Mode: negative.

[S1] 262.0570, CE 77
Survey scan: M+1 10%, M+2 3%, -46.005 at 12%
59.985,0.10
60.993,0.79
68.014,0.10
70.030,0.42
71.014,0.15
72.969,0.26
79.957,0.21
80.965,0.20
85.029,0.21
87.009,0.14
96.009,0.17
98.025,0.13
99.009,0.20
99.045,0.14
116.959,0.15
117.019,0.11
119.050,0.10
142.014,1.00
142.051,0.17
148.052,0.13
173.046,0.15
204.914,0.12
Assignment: Tentative composition C9H12NO8-. Estimated probability 0.65. Elutes at 973 s.
Assigned peaks: 60.993 CHO3-; 68.014 C3H2NO-; 70.030 C3H4NO-; 71.014 C3H3O2-; 85.029 C4H5O2-; 87.009 C3H3O3-; 96.009 C4H2NO2-; 98.025 C4H4NO2-; 99.009 C4H3O3-; 99.045 C5H7O2-; 117.019 C4H5O4-; 119.050 C8H7O-; 142.014 C5H4NO4-; 142.051 C6H8NO3-; 173.046 C7H9O5-

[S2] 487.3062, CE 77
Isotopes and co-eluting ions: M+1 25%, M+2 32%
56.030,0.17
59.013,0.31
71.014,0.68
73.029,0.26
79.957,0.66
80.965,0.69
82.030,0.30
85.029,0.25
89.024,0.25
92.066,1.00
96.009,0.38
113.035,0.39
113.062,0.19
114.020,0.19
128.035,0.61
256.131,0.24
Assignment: Small ions: 128.035 C5H6NO3-, 114.020 C4H4NO3-, 113.035 C4H5N2O2-, 96.009 C4H2NO2-, 89.024 C3H5O3-, 85.029 C4H5O2-, 82.030 C4H4NO-, 73.029 C3H5O2-, 71.014 C3H3O2-, 59.013 C2H3O2-. Possible markers: 89.024 (lactate). Elutes at 971 s.

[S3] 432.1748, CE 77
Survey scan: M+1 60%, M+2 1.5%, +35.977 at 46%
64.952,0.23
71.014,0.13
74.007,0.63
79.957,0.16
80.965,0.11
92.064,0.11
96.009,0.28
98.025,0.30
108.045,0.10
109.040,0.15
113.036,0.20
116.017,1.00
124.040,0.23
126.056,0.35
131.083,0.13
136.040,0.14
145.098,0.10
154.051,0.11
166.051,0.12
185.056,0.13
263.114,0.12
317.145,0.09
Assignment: Small ions: 154.051 C7H8NO3-, 145.098 C6H13N2O2-, 131.083 C5H11N2O2-, 126.056 C6H8NO2-, 124.040 C6H6NO2-, 113.036 C4H5N2O2-, 109.040 C5H5N2O-, 108.045 C6H6NO-, 98.025 C4H4NO2-, 96.009 C4H2NO2-, 71.014 C3H3O2-. Elutes at 974 s.

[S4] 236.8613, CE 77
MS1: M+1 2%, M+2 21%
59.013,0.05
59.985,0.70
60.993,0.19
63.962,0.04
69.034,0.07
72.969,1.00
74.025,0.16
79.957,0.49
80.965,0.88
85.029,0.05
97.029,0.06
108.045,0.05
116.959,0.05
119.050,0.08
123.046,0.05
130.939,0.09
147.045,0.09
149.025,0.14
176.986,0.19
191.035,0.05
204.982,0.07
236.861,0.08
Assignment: No annotation. Elutes at 966 s.

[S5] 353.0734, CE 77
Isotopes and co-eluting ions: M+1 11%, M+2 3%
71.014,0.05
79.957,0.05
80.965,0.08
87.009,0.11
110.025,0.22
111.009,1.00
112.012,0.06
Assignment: Small ions: 111.009 C5H3O3-, 110.025 C5H4NO2-, 87.009 C3H3O3-. Candidate ion formulas, none certain: C13H13N4O8-, score 0.40; C16H18ClN2O3S-, score 0.30. Elutes at 978 s.

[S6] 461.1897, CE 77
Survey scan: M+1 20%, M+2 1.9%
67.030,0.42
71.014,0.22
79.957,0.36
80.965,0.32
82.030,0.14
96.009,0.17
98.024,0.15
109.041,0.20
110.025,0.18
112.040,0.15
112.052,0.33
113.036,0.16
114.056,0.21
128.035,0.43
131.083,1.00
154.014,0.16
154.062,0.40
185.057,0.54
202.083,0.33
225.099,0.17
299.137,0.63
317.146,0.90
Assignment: Mass differences fit C6H10O5 to 299.137. Small ions: 154.062 C6H8N3O2-, 154.014 C6H4NO4-, 131.083 C5H11N2O2-, 128.035 C5H6NO3-, 114.056 C5H8NO2-, 113.036 C4H5N2O2-, 112.052 C4H6N3O-, 112.040 C5H6NO2-, 110.025 C5H4NO2-, 109.041 C5H5N2O-, 98.024 C4H4NO2-, 96.009 C4H2NO2-, 82.030 C4H4NO-, 71.014 C3H3O2-, 67.030 C3H3N2-. Candidate ion formulas, none certain: C19H25N8O6-, score 0.28; C18H29N4O10-, score 0.10. Elutes at 967 s.

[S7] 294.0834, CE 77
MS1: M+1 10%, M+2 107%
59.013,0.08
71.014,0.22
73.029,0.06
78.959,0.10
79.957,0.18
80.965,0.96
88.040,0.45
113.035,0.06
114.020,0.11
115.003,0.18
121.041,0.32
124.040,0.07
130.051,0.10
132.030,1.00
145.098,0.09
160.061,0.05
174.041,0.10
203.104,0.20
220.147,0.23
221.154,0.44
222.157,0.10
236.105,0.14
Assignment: C10H16NO9-; most likely C10H17NO9 as [M-H]-. No structure assigned. Much of the strong signal is not assigned to this ion. Elutes at 965 s.

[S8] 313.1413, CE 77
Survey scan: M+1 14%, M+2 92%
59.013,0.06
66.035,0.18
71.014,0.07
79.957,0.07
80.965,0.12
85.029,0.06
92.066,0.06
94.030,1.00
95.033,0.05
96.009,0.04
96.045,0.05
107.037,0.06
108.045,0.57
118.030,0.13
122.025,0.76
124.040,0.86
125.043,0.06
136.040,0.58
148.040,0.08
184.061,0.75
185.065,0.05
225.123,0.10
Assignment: Small ions: 124.040 C6H6NO2-, 108.045 C6H6NO-, 94.030 C5H4NO-, 85.029 C4H5O2-, 71.014 C3H3O2-, 66.035 C4H4N-, 59.013 C2H3O2-. Elutes at 959 s.

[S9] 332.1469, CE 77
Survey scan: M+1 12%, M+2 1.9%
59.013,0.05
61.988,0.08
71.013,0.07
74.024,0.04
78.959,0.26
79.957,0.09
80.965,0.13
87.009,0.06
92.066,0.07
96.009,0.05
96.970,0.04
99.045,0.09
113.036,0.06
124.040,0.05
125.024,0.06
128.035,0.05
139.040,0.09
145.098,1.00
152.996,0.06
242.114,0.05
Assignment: Small ions: 145.098 C6H13N2O2-, 139.040 C7H7O3-, 128.035 C5H6NO3-, 125.024 C6H5O3-, 113.036 C4H5N2O2-, 99.045 C5H7O2-, 87.009 C3H3O3-, 71.013 C3H3O2-, 59.013 C2H3O2-. Elutes at 963 s.

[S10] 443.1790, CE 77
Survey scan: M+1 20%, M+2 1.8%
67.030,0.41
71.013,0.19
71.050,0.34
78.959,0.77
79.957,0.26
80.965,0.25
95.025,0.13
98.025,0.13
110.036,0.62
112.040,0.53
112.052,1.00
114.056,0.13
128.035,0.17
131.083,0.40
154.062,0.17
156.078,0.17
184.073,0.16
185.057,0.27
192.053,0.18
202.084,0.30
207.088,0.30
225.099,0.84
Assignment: Small ions: 156.078 C6H10N3O2-, 131.083 C5H11N2O2-, 128.035 C5H6NO3-, 114.056 C5H8NO2-, 112.052 C4H6N3O-, 112.040 C5H6NO2-, 110.036 C4H4N3O-, 98.025 C4H4NO2-, 95.025 C4H3N2O-, 71.050 C4H7O-, 71.013 C3H3O2-, 67.030 C3H3N2-. Elutes at 959 s.

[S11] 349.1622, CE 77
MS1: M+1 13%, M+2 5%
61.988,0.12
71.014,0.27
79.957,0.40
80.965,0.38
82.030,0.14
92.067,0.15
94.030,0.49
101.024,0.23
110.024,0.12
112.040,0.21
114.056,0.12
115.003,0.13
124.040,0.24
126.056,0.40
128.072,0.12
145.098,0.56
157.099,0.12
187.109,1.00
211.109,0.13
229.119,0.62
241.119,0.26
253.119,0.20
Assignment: Mass differences fit C6H10O5 to 187.109. Small ions: 145.098 C6H13N2O2-, 128.072 C6H10NO2-, 126.056 C6H8NO2-, 124.040 C6H6NO2-, 115.003 C4H3O4-, 114.056 C5H8NO2-, 112.040 C5H6NO2-, 110.024 C5H4NO2-, 101.024 C4H5O3-, 94.030 C5H4NO-, 82.030 C4H4NO-, 71.014 C3H3O2-. Candidate ion formulas, none certain: C14H25N2O8-, score 0.27. Elutes at 977 s.

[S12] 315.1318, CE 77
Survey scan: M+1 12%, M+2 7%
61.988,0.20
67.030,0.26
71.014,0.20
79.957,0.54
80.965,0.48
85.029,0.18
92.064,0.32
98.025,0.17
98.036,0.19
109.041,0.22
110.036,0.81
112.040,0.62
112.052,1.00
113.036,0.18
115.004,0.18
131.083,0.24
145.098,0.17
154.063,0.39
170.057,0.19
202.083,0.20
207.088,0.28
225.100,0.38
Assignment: Mass differences fit C8H13NO5 to 112.052. Small ions: 145.098 C6H13N2O2-, 131.083 C5H11N2O2-, 115.004 C4H3O4-, 113.036 C4H5N2O2-, 112.052 C4H6N3O-, 112.040 C5H6NO2-, 110.036 C4H4N3O-, 109.041 C5H5N2O-, 98.036 C3H4N3O-, 98.025 C4H4NO2-, 85.029 C4H5O2-, 71.014 C3H3O2-, 67.030 C3H3N2-. Elutes at 978 s.

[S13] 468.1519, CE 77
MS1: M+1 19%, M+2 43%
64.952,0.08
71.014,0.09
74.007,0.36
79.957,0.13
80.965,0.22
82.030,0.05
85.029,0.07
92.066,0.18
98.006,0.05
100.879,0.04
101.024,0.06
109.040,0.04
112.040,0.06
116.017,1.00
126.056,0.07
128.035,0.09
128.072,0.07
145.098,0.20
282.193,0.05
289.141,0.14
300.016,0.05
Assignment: Small ions: 145.098 C6H13N2O2-, 128.072 C6H10NO2-, 128.035 C5H6NO3-, 126.056 C6H8NO2-, 112.040 C5H6NO2-, 101.024 C4H5O3-, 85.029 C4H5O2-, 71.014 C3H3O2-. Elutes at 959 s.

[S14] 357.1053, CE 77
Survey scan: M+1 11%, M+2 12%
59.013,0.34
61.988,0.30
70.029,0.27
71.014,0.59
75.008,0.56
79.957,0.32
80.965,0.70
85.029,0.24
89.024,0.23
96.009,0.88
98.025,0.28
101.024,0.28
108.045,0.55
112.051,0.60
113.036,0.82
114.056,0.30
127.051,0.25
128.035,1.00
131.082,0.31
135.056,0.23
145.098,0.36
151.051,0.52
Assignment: Candidate ion formulas, none certain: C13H17N4O8-, score 0.81. If C13H17N4O8-: main product ions: 151.051 C7H7N2O2-, 145.098 C6H13N2O2-, 135.056 C7H7N2O-, 131.082 C5H11N2O2-, 128.035 C5H6NO3-, 127.051 C5H7N2O2-, 114.056 C5H8NO2-, 113.036 C4H5N2O2-, 112.051 C4H6N3O-, 108.045 C6H6NO-, 101.024 C4H5O3-, 98.025 C4H4NO2-, 96.009 C4H2NO2-, 89.024 C3H5O3-, 85.029 C4H5O2-, 75.008 C2H3O3-, 71.014 C3H3O2-, 70.029 C3H4NO-, 59.013 C2H3O2-. Elutes at 962 s.

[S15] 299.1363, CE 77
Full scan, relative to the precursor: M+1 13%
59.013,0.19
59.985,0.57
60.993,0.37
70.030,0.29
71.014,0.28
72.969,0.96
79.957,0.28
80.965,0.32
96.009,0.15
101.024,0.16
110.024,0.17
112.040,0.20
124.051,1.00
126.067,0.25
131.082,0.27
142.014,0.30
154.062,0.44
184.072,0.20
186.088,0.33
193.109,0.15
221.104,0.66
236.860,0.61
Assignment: Small ions: 142.014 C5H4NO4-, 131.082 C5H11N2O2-, 126.067 C5H8N3O-, 124.051 C5H6N3O-, 112.040 C5H6NO2-, 110.024 C5H4NO2-, 101.024 C4H5O3-, 96.009 C4H2NO2-, 71.014 C3H3O2-, 70.030 C3H4NO-, 59.013 C2H3O2-. Elutes at 973 s.

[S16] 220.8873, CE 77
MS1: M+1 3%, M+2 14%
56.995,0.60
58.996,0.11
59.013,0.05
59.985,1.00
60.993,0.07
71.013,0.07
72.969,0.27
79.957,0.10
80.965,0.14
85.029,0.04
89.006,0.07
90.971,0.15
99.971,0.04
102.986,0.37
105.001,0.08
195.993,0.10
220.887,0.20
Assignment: Not annotated. Elutes at 969 s.

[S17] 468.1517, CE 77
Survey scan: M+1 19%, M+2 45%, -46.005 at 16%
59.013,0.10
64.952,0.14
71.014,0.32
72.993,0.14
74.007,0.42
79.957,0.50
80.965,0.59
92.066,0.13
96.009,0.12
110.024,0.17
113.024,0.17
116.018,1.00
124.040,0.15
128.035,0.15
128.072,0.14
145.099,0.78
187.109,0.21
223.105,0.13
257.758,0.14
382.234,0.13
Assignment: Small ions: 128.072 C6H10NO2-, 128.035 C5H6NO3-, 124.040 C6H6NO2-, 110.024 C5H4NO2-, 96.009 C4H2NO2-, 72.993 C2HO3-, 71.014 C3H3O2-, 59.013 C2H3O2-. Elutes at 974 s.

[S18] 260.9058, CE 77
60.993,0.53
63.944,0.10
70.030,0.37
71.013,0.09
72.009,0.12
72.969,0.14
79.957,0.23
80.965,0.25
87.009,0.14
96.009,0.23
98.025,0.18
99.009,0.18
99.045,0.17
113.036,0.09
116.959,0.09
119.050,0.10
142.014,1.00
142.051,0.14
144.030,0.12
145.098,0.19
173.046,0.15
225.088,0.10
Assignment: No confident match or formula. The spectrum may be mixed. Elutes at 977 s.

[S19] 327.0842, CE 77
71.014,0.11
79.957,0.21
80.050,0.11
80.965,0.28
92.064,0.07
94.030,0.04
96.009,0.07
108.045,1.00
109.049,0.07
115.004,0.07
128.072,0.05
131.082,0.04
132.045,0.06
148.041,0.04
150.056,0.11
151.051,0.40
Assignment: Candidate ion formulas, none certain: C14H19N2O3S2-, score 0.52. If right, neutral C14H20N2O3S2, [M-H]-. If C14H19N2O3S2-: main product ions: 151.051 C7H7N2O2-, 150.056 C8H8NO2-, 148.041 C8H6NO2-, 132.045 C8H6NO-, 131.082 C5H11N2O2-, 128.072 C6H10NO2-, 108.045 C6H6NO-, 96.009 C4H2NO2-, 94.030 C5H4NO-, 80.965 HO3S-, 80.050 C5H6N-, 71.014 C3H3O2-. The spectrum may be mixed. Elutes at 967 s.

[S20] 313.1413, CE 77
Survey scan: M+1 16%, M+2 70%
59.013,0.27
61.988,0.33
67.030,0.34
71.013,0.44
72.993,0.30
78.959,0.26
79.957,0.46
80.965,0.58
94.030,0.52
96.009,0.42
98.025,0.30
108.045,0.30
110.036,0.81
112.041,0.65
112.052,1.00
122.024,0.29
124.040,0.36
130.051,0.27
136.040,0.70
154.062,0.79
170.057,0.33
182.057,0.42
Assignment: Small ions: 154.062 C6H8N3O2-, 130.051 C5H8NO3-, 124.040 C6H6NO2-, 112.052 C4H6N3O-, 112.041 C5H6NO2-, 110.036 C4H4N3O-, 108.045 C6H6NO-, 98.025 C4H4NO2-, 96.009 C4H2NO2-, 94.030 C5H4NO-, 72.993 C2HO3-, 71.013 C3H3O2-, 67.030 C3H3N2-, 59.013 C2H3O2-. Elutes at 962 s.

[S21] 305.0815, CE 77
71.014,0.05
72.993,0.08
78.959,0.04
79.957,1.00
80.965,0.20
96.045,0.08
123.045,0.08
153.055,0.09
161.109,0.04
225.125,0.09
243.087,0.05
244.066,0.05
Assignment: C11H17N2O6S-; most likely C11H18N2O6S as [M-H]-. No structure assigned. Estimated probability 0.79. The spectrum may be mixed. Elutes at 962 s.
Assigned peaks: 71.014 C3H3O2-; 72.993 C2HO3-; 80.965 HO3S-; 96.045 C5H6NO-; 123.045 C7H7O2-; 153.055 C8H9O3-; 161.109 C10H13N2-; 225.125 C11H17N2O3-; 243.087 C11H15O6-

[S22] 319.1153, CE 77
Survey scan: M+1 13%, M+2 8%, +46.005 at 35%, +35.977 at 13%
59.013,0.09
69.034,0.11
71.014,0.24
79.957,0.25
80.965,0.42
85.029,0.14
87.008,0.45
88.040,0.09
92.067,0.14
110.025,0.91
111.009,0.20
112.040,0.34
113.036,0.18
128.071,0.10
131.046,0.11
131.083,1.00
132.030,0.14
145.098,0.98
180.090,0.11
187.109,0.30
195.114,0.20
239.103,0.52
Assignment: Small ions: 145.098 C6H13N2O2-, 131.083 C5H11N2O2-, 128.071 C6H10NO2-, 113.036 C4H5N2O2-, 112.040 C5H6NO2-, 111.009 C5H3O3-, 110.025 C5H4NO2-, 88.040 C3H6NO2-, 87.008 C3H3O3-, 85.029 C4H5O2-, 71.014 C3H3O2-, 59.013 C2H3O2-. Candidate ion formulas, none certain: C13H23N2O3S2-, score 0.48; C12H19N2O8-, score 0.33. Elutes at 959 s.

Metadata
Study organism: Mus musculus
Acquired on: Thermo Q Exactive Orbitrap
Study design: Germ-free NOD mice were colonized with stool microbiota from human trial participants who did or did not respond to short-chain fatty acid biotherapy. Stool metabolomes of the pups were compared between mice receiving responder and non-responder microbiota.
Run details: material: Feces; chromatography: HILIC; Merck SeQuant ZIC-pHILIC (150 x 2.1mm,5um)
Study: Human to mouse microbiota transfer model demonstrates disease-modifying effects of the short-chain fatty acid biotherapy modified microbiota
